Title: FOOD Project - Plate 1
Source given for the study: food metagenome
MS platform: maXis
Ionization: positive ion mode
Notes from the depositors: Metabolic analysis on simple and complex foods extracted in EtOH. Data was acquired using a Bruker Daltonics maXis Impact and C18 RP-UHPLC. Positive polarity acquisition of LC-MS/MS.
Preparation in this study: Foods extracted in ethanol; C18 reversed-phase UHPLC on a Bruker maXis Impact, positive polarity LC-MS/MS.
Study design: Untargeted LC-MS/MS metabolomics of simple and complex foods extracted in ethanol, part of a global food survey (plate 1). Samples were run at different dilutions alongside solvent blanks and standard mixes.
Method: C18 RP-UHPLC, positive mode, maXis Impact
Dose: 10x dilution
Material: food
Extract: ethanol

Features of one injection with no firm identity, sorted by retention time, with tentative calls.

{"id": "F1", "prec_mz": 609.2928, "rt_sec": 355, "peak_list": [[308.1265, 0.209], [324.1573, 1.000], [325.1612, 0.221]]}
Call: Ranked ion formulas (unconfirmed): C35H42N2NaO6+ (score 0.09, explains 100%).

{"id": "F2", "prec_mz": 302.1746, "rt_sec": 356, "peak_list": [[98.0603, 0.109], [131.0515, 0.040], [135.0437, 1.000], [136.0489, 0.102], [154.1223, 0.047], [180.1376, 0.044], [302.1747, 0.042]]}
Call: Ranked ion formulas (unconfirmed): C18H24NO3+ (score 0.88, explains 49%). If right, neutral C18H23NO3, [M+H]+. Under C18H24NO3+: assigned ions: 180.1376 C11H18NO+, 154.1223 C9H16NO+, 135.0437 C8H7O2+, 98.0603 C5H8NO+.

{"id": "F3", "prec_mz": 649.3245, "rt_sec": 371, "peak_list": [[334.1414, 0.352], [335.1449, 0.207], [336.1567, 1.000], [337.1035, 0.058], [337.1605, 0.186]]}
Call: Tentative composition C38H46N2NaO6+. (p = 0.83).
Assigned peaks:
334.1414: C19H21NNaO3+
335.1449: C16H24NaO6+
336.1567: C19H23NNaO3+
337.1035: C18H18NaO5+
